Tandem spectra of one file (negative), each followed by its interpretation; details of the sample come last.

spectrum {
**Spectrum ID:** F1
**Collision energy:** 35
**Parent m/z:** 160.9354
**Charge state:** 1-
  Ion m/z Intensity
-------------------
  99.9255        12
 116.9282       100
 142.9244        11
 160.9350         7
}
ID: Reads as inorganic or metal-containing ion. (p = 0.80). Eluted at 248 s.

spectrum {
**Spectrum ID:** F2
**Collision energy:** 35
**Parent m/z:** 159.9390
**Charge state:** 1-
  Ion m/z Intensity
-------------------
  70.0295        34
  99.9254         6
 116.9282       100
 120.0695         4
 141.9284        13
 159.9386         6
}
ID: Reads as inorganic or metal-containing ion. (p = 0.80). Eluted at 249 s.

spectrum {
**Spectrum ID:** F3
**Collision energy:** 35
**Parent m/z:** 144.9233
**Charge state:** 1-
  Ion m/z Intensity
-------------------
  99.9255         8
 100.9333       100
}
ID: Reads as inorganic or metal-containing ion. (p = 0.80). Eluted at 250 s.

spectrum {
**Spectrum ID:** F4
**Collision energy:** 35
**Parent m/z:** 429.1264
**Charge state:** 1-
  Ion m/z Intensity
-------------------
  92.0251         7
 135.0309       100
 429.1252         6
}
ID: [M-H]- of C16H22N4O10; a weak lead is O=c1[nH]cnc2c1ncn2C1OC(CO)C(OC2OC(CO)C(O)C(O)C2O)C1O or something close to it. Class: Purine nucleosides. (p = 0.50). Eluted at 252 s.
Fragment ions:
- 429.1252 = precursor
- 135.0309 = C5H3N4O-
- 92.0251 = C4H2N3-
Ranked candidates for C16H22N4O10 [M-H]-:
- 14% O=c1[nH]cnc2c1ncn2C1OC(CO)C(OC2OC(CO)C(O)C(O)C2O)C1O
- 86% something else

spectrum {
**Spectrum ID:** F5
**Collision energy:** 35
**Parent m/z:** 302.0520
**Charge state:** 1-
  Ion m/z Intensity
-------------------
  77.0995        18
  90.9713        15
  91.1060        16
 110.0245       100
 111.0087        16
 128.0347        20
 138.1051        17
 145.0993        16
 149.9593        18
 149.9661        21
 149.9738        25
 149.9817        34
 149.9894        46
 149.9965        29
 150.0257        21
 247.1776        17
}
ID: Tentative composition C11H12NO9-. A better scan would help confirm this. Much of the strong signal is not assigned to this ion. Eluted at 249 s.

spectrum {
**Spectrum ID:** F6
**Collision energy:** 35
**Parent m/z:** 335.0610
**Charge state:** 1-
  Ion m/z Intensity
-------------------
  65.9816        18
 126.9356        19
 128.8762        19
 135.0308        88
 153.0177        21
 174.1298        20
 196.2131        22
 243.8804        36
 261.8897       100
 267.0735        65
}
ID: The ion is C11H12N4NaO7-. Another ion of the same compound would help confirm this. Much of the strong signal is not assigned to this ion. Eluted at 247 s.

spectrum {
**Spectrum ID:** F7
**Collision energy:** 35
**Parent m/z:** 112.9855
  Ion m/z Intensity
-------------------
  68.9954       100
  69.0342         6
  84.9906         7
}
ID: Likely Trifluoroacetic acid, O=C(O)C(F)(F)F (C2HF3O2, [M-H]-). Class: Carboxylic acids and derivatives. (p = 0.81). Eluted at 246 s.
Fragment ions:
- 84.9906 = CF3O- loss of CO
- 68.9954 = CF3- loss of CO2
Ranked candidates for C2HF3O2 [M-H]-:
- 81% Trifluoroacetic acid, O=C(O)C(F)(F)F
- 19% something else

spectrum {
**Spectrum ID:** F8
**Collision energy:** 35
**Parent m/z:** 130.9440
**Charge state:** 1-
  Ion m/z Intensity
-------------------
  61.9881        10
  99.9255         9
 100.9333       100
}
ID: Reads as inorganic or metal-containing ion. (p = 0.80). Eluted at 252 s.

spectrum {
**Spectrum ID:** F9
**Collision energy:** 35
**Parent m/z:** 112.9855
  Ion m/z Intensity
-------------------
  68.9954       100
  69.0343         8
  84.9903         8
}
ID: Likely Trifluoroacetic acid, O=C(O)C(F)(F)F (C2HF3O2, [M-H]-). Class: Carboxylic acids and derivatives. (p = 0.81). Eluted at 252 s.
Fragment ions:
- 84.9903 = CF3O- loss of CO
- 68.9954 = CF3- loss of CO2
Ranked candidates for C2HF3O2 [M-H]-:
- 81% Trifluoroacetic acid, O=C(O)C(F)(F)F
- 19% something else

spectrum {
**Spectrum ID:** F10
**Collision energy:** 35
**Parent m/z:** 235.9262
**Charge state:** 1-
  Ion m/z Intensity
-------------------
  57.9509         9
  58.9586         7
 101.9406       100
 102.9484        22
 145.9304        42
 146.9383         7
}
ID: Reads as inorganic or metal-containing ion. (p = 0.80). Eluted at 248 s.

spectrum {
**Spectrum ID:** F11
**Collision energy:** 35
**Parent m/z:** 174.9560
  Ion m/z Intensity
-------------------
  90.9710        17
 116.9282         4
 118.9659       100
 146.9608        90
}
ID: Likely calcium adduct ion: CaC3H3O6-. (p = 0.89). Eluted at 252 s.

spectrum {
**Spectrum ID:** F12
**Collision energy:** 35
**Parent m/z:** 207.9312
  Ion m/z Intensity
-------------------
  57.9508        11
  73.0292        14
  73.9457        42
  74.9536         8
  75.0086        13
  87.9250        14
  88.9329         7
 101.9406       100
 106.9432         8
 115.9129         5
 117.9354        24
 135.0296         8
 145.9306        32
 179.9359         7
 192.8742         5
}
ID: Reads as inorganic or metal-containing ion. (p = 0.80). Eluted at 252 s.

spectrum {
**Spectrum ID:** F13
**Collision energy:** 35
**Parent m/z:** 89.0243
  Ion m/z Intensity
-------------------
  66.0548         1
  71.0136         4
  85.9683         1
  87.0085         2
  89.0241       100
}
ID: C3H5O3-; most likely C3H6O3 as [M-H]-. No structure assigned. (p = 0.78). Eluted at 253 s.
Fragment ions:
- 89.0241 = precursor
- 71.0136 = C3H3O2- loss of H2O
Ranked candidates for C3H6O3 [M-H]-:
- 34% Dihydroxyacetone, O=C(CO)CO
- 66% something else

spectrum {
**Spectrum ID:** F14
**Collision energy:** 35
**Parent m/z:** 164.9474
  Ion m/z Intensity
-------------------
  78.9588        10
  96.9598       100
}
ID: Reads as inorganic or metal-containing ion. (p = 0.80). Eluted at 250 s.

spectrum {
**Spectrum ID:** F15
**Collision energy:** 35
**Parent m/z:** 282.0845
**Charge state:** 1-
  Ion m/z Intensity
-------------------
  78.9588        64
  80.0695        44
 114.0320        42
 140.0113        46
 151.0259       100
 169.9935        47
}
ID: [M-H]- of C10H13N5O5; a weak lead is Guanosine, Nc1nc2c(ncn2C2OC(CO)C(O)C2O)c(=O)[nH]1 or something close to it. A better scan would help confirm this. (p = 0.60). Eluted at 249 s.
Fragment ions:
- 151.0259 = C5H3N4O2-
- 140.0113 = C6H4O4-•
Ranked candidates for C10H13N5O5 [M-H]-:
- 14% Guanosine, Nc1nc2c(ncn2C2OC(CO)C(O)C2O)c(=O)[nH]1
- 86% something else

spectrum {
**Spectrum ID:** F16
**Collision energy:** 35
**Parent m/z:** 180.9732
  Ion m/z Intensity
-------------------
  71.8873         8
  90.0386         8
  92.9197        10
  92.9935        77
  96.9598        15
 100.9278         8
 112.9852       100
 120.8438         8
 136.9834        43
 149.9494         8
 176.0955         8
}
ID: Likely Trifluoroacetic acid, O=C(O)C(F)(F)F (C2HF3O2, [M-H+HCOONa]-). Another ion of the same compound would help confirm this. (p = 0.73) The spectrum may be mixed. Eluted at 249 s.
Fragment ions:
- 136.9834 = C2HF3NaO2- loss of CO2
- 112.9852 = C2F3O2- loss of CHNaO2

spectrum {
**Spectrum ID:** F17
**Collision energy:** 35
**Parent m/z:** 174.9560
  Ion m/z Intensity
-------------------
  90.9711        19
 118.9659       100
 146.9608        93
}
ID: Likely calcium adduct ion: CaC3H3O6-. (p = 0.89). Eluted at 246 s.

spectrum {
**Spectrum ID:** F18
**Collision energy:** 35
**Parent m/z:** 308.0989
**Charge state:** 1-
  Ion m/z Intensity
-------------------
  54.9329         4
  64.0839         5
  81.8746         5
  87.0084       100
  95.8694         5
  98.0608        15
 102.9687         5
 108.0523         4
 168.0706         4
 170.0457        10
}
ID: [M-H]- of C11H19NO9; best candidate, uncertain: N-acetylneuraminate, CC(=O)NC1C(O)CC(O)(C(=O)O)OC1C(O)C(O)CO. Class: Organooxygen compounds. (p = 0.52). Eluted at 251 s.
Fragment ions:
- 170.0457 = C7H8NO4-
- 98.0608 = C5H8NO-
- 87.0084 = C3H3O3-
Ranked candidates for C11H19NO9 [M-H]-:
- 52% N-acetylneuraminate, CC(=O)NC1C(O)CC(O)(C(=O)O)OC1C(O)C(O)CO
- 8% Aceneuramic acid, CC(=O)NC(C(O)CC(=O)C(=O)O)C(O)C(O)C(O)CO
- 40% something else

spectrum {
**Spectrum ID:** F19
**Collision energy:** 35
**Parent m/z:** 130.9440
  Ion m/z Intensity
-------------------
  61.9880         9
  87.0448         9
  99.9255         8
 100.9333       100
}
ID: Reads as inorganic or metal-containing ion. (p = 0.80) The spectrum may be mixed. Eluted at 247 s.

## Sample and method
Organism: Homo sapiens
Acquired on: Thermo Fusion Tribrid Orbitrap
Clinical group: non-IBD control
Treatment: none (non-IBD control)
Material: colon biopsy
Sample: chromatography: Reversed phase; ACQUITY UPLC CSH C18 (100 x 1 mm, 1.7 um); sample source: Biopsy; factor: Control
Title: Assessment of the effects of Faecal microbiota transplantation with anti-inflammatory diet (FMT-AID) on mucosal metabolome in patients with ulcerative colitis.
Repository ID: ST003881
